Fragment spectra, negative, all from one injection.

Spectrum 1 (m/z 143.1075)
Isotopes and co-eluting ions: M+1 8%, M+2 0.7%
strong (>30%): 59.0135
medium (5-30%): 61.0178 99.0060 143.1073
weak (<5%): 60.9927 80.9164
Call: Ion C8H15O2-, likely [M-H]- of C8H16O2; structure open. This scan alone may not settle the call. Estimated probability 0.74. RT 7.8 min. Energy setting: 35.
Fragment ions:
- 59.0135 = C2H3O2- loss of C6H12
- 143.1073 = C8H15O2- (precursor)
Possible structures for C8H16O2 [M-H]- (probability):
- octanoate, CCCCCCCC(=O)O (27%)
- Hexyl acetate, CCCCCCOC(C)=O (3%)
- other (70%)

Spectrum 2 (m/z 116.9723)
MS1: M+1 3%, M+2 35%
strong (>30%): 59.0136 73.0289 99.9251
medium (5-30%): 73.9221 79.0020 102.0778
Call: Unknown. RT 7.8 min. Energy setting: 35.

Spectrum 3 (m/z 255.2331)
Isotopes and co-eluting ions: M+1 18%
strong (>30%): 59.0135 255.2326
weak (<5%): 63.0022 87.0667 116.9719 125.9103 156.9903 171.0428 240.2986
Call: Ion C16H31O2-, likely [M-H]- of C16H32O2; structure open. This scan alone may not settle the call. Estimated probability 0.84. RT 7.8 min. Energy setting: 35.
Fragment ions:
- 59.0135 = C2H3O2-
- 255.2326 = C16H31O2- (precursor)

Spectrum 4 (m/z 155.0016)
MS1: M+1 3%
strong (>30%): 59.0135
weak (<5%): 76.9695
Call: Best ion formula, uncertain: C3H7O5S-. The call may need more than this one scan. Estimated probability 0.80. RT 7.8 min. Energy setting: 35.
Fragment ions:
- 59.0135 = C2H3O2- loss of CH4O3S
Possible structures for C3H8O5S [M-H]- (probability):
- LLQ, O=S(=O)(O)CC(O)CO (45%)
- 2,2-dihydroxypropane-1-sulfonic acid, CC(O)(O)CS(=O)(=O)O (3%)
- other (52%)

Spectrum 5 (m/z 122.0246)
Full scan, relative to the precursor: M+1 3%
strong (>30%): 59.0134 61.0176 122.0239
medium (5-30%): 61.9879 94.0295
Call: Composition C6H4NO2-; not identified further. This scan alone may not settle the call. RT 7.8 min. Energy setting: 35.

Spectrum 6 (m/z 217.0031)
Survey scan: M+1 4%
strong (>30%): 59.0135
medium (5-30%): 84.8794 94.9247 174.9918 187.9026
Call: Ranked ion formulas (unconfirmed): C4H11O6P2- (score 0.09, explains 39%). Mass differences fit C2H2O to 174.9918. RT 7.8 min. Energy setting: 35.

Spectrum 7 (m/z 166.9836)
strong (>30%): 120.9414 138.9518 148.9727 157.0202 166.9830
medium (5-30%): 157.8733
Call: Reads as inorganic or metal-containing ion. Estimated probability 0.65. RT 7.8 min. Energy setting: 35.

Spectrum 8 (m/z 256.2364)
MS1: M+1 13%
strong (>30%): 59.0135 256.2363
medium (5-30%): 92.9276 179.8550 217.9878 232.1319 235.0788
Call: Ion C16H31O2-, likely [M-H]- of C16H32O2; structure open. The selected precursor is its M+1 isotope peak. Estimated probability 0.84. RT 7.8 min. Energy setting: 35.

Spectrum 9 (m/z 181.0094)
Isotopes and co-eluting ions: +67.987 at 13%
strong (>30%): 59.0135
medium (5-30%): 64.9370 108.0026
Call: Probably not a sample metabolite as such: salt cluster ion, C4H7O5Na2-. This scan alone may not settle the call. Estimated probability 0.95. RT 7.8 min. Energy setting: 35.

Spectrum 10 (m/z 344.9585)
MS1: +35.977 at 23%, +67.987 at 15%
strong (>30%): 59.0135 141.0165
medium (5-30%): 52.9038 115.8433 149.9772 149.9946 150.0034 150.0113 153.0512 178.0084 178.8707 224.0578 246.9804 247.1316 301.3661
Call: Mass differences fit H3PO4 to 246.9804. RT 7.8 min. Energy setting: 35.

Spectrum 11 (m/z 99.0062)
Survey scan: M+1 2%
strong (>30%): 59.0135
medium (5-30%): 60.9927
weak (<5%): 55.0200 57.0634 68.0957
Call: Probably not a sample metabolite as such: salt cluster ion, C2H4O3Na-. This scan alone may not settle the call. Estimated probability 0.95. RT 7.8 min. Energy setting: 35.

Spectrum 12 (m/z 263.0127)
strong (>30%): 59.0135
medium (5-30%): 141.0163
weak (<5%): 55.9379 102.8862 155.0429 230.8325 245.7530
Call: Probably not a sample metabolite as such: salt cluster ion, C6H10O7Na3-. Estimated probability 0.97. The spectrum may be mixed. RT 7.8 min. Energy setting: 35.

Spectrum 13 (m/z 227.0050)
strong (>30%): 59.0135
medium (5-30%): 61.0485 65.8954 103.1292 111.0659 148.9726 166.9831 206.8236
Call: Ranked ion formulas (unconfirmed): C6H11O5S2- (score 0.14, explains 31%). The spectrum may be mixed. RT 7.8 min. Energy setting: 35.

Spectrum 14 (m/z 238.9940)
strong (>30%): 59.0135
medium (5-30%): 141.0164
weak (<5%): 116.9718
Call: Probably not a sample metabolite as such: salt cluster ion, C4H9O8PNa-. Estimated probability 0.97. The spectrum may be mixed. RT 7.8 min. Energy setting: 35.

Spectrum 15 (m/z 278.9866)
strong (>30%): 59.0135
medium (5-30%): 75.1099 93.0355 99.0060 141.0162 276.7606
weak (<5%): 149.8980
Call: Probably not a sample metabolite as such: salt cluster ion, C4H10O9PNa2-. Estimated probability 0.97. The spectrum may be mixed. RT 7.8 min. Energy setting: 35.

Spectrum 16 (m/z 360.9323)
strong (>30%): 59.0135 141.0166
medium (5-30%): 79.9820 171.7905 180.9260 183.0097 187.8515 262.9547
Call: Ranked ion formulas (unconfirmed): C13H5BrF3O4- (score 0.14, explains 59%). The spectrum may be mixed. RT 7.8 min. Energy setting: 35.

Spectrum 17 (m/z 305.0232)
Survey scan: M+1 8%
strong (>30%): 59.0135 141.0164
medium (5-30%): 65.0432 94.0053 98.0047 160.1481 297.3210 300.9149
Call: Probably not a sample metabolite as such: salt cluster ion, C8H12O8Na3-. This scan alone may not settle the call. Estimated probability 0.95. RT 7.8 min. Energy setting: 35.

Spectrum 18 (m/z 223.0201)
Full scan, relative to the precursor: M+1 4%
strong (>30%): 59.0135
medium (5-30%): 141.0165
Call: Probably not a sample metabolite as such: salt cluster ion, C6H9O6Na2-. This scan alone may not settle the call. Estimated probability 0.95. RT 7.8 min. Energy setting: 35.

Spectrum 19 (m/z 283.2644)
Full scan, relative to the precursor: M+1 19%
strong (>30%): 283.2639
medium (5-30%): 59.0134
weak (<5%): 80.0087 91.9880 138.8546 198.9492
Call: Composition C18H35O2-; not identified further. RT 7.8 min. Energy setting: 35.

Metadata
Sample origin: Vibrio cholerae
MS platform: Thermo Fusion Orbitrap
Study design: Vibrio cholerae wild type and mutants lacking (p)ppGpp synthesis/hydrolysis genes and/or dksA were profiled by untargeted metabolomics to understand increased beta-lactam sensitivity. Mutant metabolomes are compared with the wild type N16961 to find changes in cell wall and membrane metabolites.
Material: bacterial cells
Strain: N16961 background
Method: hilic neg
This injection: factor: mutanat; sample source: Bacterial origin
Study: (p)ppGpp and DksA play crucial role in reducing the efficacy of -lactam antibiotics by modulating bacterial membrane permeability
